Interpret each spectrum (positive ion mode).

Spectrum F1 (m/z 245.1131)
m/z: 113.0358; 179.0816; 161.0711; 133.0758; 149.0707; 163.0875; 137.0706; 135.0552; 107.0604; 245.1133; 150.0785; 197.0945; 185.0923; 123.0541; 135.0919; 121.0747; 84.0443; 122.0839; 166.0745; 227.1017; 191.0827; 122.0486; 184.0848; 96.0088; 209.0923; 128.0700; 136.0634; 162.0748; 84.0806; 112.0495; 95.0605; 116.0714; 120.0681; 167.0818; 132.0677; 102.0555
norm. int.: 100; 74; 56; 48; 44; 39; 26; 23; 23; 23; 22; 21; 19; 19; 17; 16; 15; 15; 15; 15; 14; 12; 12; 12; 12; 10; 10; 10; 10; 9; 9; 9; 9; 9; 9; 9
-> Precursor loses H2O to 227.1017, 2 H2O to 209.0923, C2H4O2 to 185.0923. Likely formula C10H16N2O5 ([M+H]+, ion C10H17N2O5+). Class: Diazines. tR 19 s.
Possible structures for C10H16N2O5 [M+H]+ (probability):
- OCC(O)Cc1cnc(C(O)C(O)CO)cn1 0.14
- 1-[6-(2,3-dihydroxypropyl)pyrazin-2-yl]propane-1,2,3-triol, OCC(O)Cc1cncc(C(O)C(O)CO)n1 0.09
- 1-[6-(3,3-dihydroxypropyl)pyrazin-2-yl]propane-1,2,3-triol, OCC(O)C(O)c1cncc(CCC(O)O)n1 0.04
- not listed 0.73

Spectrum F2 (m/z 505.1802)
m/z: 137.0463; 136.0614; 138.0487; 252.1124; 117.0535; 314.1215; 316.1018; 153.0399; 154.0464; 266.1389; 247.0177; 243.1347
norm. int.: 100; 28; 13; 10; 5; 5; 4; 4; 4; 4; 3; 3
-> Tentative composition C20H25N8O8+. Class: Purine nucleosides. tR 28 s.
Possible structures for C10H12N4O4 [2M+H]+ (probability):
- Deoxyinosine, O=c1[nH]cnc2c1ncn2C1CC(O)C(CO)O1 0.30
- not listed 0.70

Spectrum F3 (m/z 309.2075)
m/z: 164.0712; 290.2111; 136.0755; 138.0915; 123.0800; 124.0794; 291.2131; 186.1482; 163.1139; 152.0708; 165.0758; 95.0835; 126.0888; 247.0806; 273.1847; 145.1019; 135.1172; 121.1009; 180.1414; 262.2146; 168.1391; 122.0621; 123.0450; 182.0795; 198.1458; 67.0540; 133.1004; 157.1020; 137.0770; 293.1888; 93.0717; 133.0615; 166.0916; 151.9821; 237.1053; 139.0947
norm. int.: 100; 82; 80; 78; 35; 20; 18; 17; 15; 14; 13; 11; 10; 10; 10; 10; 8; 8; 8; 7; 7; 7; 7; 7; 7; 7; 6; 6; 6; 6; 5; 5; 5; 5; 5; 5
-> Fragments with one fitting formula: 145.1019 C11H13+, 135.1172 C10H15+, 121.1009 C9H13+. tR 208 s.

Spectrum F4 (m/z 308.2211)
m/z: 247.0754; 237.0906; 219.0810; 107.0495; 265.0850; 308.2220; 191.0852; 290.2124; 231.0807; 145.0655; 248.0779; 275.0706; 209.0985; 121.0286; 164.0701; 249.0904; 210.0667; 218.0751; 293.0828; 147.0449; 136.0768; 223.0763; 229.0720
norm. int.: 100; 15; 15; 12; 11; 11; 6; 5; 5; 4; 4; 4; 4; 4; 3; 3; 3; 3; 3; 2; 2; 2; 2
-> Tentative composition C18H30NO3+. This scan alone may not settle the call. Some main peaks are unassigned, so the spectrum may be mixed. tR 209 s.

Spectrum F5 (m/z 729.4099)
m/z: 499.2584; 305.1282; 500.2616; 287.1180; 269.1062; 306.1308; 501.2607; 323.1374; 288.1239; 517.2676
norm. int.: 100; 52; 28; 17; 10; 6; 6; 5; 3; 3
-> Formula candidates: C41H58N2NaO8+ (100% of fragment height). tR 287 s.

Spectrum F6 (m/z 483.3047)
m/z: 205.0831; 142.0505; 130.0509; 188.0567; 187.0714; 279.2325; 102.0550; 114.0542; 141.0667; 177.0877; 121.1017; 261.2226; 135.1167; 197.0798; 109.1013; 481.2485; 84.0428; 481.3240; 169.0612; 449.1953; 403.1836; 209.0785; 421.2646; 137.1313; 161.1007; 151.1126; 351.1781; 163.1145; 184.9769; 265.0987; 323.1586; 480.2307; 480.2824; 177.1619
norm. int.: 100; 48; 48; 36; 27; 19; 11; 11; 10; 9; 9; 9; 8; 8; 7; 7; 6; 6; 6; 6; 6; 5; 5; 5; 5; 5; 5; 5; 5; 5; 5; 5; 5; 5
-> Likely formula C25H42N2O7 ([M+H]+, ion C25H43N2O7+). Class: Carboxylic acids and derivatives. tR 349 s.

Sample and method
Organism: Ceratotherium simum simum
Acquired on: maXis
Preparation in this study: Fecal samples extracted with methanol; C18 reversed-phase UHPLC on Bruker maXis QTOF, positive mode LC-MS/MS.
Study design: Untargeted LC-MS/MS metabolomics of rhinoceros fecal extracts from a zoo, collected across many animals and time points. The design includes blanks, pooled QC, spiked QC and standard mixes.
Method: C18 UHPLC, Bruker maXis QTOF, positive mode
Extract: methanol
Material: feces
Data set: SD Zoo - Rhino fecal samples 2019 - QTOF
Keywords: rhino, transition, fecal metabolome
